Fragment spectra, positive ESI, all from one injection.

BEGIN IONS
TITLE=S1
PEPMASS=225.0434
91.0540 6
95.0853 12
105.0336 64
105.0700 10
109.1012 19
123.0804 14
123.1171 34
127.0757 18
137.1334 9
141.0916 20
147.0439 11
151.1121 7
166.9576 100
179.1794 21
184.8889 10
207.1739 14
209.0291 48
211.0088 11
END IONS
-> Small ions: 127.0757 C7H11O2+, 105.0700 C8H9+, 91.0540 C7H7+. No confident formula. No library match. RT = 12.1 min

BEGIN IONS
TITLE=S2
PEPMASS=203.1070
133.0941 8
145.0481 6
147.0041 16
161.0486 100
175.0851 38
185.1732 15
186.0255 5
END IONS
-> Ion formula C13H15O2+; adduct and structure open. A better scan would help confirm this. Much of the strong signal is not assigned to this ion. RT = 12.1 min

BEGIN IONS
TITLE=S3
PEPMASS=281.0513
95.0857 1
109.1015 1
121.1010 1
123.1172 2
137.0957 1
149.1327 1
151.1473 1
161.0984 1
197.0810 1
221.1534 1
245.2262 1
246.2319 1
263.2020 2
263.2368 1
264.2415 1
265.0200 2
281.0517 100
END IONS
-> No confident formula. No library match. RT = 12.2 min

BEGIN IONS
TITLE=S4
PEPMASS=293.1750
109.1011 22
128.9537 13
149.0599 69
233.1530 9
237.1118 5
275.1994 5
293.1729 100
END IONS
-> Mass differences fit C2H4O2 to 233.1530. Candidate ion formulas, none certain: C17H25O4+ (51% of fragment height). If right, neutral C17H24O4, [M+H]+. If C17H25O4+: assigned ions: 237.1118 C13H17O4+, 233.1530 C15H21O2+, 149.0599 C9H9O2+, 109.1011 C8H13+. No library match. RT = 12.3 min

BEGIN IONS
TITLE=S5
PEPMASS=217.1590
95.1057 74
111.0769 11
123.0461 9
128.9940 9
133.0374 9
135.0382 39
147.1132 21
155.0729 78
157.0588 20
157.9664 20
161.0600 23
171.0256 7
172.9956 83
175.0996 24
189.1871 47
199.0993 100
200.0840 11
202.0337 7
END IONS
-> Ion formula C15H21O+; adduct and structure open. A better scan would help confirm this. Much of the strong signal is not assigned to this ion. RT = 12.4 min

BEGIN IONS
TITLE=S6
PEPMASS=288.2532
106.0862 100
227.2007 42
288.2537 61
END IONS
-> Likely Lauryl diethanolamide, CCCCCCCCCCCC(=O)N(CCO)CCO or a close isomer (C16H33NO3, [M+H]+). Likely class: Fatty Acyls. RT = 12.4 min.
Ranked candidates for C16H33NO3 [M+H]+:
  Lauryl diethanolamide, CCCCCCCCCCCC(=O)N(CCO)CCO (43%)
  not listed (57%)
Peak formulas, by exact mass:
  106.0862 C4H12NO2+
  227.2007 C14H27O2+ (C2H7NO lost)
  288.2537 C16H34NO3+ precursor

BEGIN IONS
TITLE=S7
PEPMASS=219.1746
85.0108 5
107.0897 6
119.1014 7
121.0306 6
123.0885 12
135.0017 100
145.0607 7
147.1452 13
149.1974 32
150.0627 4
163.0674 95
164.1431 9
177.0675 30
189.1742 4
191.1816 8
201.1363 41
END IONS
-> Ion formula C15H23O+; adduct and structure open. A better scan would help confirm this. Much of the strong signal is not assigned to this ion. RT = 12.5 min

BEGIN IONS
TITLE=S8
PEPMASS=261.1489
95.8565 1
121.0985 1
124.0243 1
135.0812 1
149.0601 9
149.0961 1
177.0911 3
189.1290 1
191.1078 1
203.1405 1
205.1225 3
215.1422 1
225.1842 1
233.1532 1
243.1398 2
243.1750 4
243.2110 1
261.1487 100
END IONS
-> Best ion formula, uncertain: C16H21O3+. This ion alone may not settle the call. RT = 12.5 min.
Peak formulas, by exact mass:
  135.0812 C9H11O+
  149.0601 C9H9O2+
  149.0961 C10H13O+
  177.0911 C11H13O2+ (C5H8O lost)
  191.1078 C12H15O2+ (C4H6O lost)
  205.1225 C13H17O2+ (C3H4O lost)
  233.1532 C15H21O2+ (CO lost)
  261.1487 C16H21O3+ precursor

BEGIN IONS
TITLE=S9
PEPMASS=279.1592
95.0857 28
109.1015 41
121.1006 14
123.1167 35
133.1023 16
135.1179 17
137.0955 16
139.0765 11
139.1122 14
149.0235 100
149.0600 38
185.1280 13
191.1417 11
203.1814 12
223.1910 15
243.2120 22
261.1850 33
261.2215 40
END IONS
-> Ion C16H23O4+, likely [M+H]+ of C16H22O4; structure open. Likely class: Benzene and substituted derivatives. RT = 12.6 min.
Ranked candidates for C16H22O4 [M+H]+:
  Dibutyl phthalate, CCCCOC(=O)c1ccccc1C(=O)OCCCC (9%)
  Octyl hydrogen phthalate, CCCCCCCCOC(=O)c1ccccc1C(=O)O (3%)
  not listed (88%)
Peak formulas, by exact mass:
  95.0857 C7H11+
  109.1015 C8H13+
  121.1006 C9H13+
  123.1167 C9H15+
  133.1023 C10H13+
  135.1179 C10H15+
  137.0955 C9H13O+
  139.1122 C9H15O+
  149.0235 C8H5O3+
  149.0600 C9H9O2+

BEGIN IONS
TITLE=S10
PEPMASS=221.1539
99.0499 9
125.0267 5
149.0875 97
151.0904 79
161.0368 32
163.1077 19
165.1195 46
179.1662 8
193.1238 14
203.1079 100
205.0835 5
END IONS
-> Ion formula C14H21O2+; adduct and structure open. A better scan would help confirm this. Much of the strong signal is not assigned to this ion. RT = 12.6 min

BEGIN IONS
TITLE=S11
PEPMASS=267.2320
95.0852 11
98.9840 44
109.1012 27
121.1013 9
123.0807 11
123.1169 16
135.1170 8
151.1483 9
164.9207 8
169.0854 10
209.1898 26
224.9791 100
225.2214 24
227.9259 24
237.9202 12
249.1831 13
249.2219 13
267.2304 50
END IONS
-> Mass differences fit H2O to 249.2219, C2H2O to 225.2214. Small ions: 151.1483 C11H19+, 135.1170 C10H15+, 123.1169 C9H15+, 123.0807 C8H11O+, 121.1013 C9H13+, 109.1012 C8H13+, 95.0852 C7H11+. No confident formula. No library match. RT = 12.7 min

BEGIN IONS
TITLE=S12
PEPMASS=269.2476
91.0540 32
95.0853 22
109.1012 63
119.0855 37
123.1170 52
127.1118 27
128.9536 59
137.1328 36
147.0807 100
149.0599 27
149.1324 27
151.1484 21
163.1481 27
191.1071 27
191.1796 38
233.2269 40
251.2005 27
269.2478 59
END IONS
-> Ion C17H33O2+, likely [M+H]+ of C17H32O2; structure open. RT = 12.9 min.
Peak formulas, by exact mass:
  91.0540 C7H7+
  95.0853 C7H11+
  109.1012 C8H13+
  119.0855 C9H11+
  123.1170 C9H15+
  127.1118 C8H15O+
  137.1328 C10H17+
  151.1484 C11H19+
  191.1796 C14H23+ (C3H10O2 lost)
  233.2269 C17H29+ (2 H2O lost)
  269.2478 C17H33O2+ precursor

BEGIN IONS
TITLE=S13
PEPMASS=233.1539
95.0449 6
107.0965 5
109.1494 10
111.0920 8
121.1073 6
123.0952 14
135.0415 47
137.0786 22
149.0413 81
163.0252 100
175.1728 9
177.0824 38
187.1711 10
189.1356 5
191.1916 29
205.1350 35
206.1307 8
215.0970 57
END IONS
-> Ion formula C15H21O2+; adduct and structure open. A better scan would help confirm this. Much of the strong signal is not assigned to this ion. RT = 13.0 min

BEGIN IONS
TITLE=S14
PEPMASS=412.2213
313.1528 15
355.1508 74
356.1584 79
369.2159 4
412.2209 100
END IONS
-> Mass differences fit C4H8 to 356.1584. Candidate ion formulas, none certain: C21H31N3NaO4+ (76% of fragment height). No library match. RT = 13.0 min

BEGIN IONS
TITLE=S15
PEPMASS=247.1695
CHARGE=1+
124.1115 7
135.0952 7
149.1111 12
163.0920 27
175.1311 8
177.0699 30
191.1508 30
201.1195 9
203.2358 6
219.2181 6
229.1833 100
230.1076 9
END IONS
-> Ion formula C16H23O2+; adduct and structure open. A better scan would help confirm this. Much of the strong signal is not assigned to this ion. RT = 13.1 min

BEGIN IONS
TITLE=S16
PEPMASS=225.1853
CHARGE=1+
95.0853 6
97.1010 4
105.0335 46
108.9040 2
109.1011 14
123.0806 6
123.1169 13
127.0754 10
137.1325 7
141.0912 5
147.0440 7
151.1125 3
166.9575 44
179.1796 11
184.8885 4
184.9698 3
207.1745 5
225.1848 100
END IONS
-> Ion C14H25O2+, likely [M+H]+ of C14H24O2; structure open. RT = 13.1 min

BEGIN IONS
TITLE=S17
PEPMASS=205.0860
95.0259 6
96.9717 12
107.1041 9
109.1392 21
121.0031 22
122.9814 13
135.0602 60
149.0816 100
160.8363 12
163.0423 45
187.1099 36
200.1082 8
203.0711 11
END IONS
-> Ion formula C12H13O3+; adduct and structure open. A better scan would help confirm this. Much of the strong signal is not assigned to this ion. RT = 13.3 min

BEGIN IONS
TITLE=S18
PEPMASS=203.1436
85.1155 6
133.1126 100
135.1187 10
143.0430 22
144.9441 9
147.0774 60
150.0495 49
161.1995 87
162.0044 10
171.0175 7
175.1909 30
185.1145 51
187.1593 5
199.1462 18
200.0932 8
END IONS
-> Best ion formula, uncertain: C14H19O+. A better scan would help confirm this. Much of the strong signal is not assigned to this ion. RT = 13.4 min

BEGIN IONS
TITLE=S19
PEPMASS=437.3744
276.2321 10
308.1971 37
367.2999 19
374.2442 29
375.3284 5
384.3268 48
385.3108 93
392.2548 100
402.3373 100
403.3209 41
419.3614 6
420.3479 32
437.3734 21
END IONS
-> Mass differences fit NH3 to 420.3479, H2O + NH3 to 402.3373. No confident formula. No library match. RT = 13.4 min

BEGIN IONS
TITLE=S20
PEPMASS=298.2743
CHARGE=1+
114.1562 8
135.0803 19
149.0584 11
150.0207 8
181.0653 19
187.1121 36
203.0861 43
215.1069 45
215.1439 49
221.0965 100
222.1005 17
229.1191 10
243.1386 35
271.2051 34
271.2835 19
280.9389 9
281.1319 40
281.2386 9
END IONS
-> Ion formula C18H36NO2+; adduct and structure open. Much of the strong signal is not assigned to this ion. RT = 13.7 min

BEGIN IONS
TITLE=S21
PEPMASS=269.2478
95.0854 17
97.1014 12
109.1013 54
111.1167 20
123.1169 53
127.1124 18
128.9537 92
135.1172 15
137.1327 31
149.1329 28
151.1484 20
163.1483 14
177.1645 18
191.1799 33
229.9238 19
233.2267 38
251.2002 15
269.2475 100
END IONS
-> Ion C17H33O2+, likely [M+H]+ of C17H32O2; structure open. RT = 13.8 min.
Peak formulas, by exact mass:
  95.0854 C7H11+
  97.1014 C7H13+
  109.1013 C8H13+
  111.1167 C8H15+
  123.1169 C9H15+
  127.1124 C8H15O+
  135.1172 C10H15+
  137.1327 C10H17+
  151.1484 C11H19+
  191.1799 C14H23+ (C3H10O2 lost)
  233.2267 C17H29+ (2 H2O lost)
  269.2475 C17H33O2+ precursor

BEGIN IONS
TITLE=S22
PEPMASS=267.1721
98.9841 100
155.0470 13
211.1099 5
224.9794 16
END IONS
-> Likely Tributyl phosphate, CCCCOP(=O)(OCCCC)OCCCC (C12H27O4P, [M+H]+). Likely class: Organic phosphoric acids and derivatives. RT = 14.0 min.
Ranked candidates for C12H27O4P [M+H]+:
  Tributyl phosphate, CCCCOP(=O)(OCCCC)OCCCC (89%)
  not listed (11%)
Peak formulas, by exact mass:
  98.9841 H4O4P+
  155.0470 C4H12O4P+
  211.1099 C8H20O4P+ (C4H8 lost)

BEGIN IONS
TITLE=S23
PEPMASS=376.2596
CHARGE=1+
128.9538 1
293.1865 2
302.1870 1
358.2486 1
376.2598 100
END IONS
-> Ion C21H34N3O3+, likely [M+H]+ of C21H33N3O3; structure open. RT = 14.1 min.
Peak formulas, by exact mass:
  293.1865 C16H25N2O3+ (C5H9N lost)
  302.1870 C17H24N3O2+ (C4H10O lost)
  358.2486 C21H32N3O2+ (H2O lost)
  376.2598 C21H34N3O3+ precursor

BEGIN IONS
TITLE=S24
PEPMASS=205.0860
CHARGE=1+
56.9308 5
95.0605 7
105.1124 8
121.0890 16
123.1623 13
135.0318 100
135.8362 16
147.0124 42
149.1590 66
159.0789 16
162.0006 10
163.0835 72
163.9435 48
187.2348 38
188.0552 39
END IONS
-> Best ion formula, uncertain: C12H13O3+. A better scan would help confirm this. Much of the strong signal is not assigned to this ion. RT = 14.3 min

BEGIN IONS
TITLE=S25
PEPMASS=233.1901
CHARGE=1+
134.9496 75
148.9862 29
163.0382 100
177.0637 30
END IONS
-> Ion formula C16H25O+; adduct and structure open. A better scan would help confirm this. Much of the strong signal is not assigned to this ion. RT = 14.3 min

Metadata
Source: Homo sapiens
Mass spectrometer: LTQ Orbitrap Velos
Preparation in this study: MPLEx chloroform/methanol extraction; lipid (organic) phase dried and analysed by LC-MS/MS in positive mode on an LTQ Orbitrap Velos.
Material: Calu-3 2B4 cells
Method: lipidomics, positive mode
Treatment: MERS-CoV delta16 mutant infection
Time: 0 hours
Data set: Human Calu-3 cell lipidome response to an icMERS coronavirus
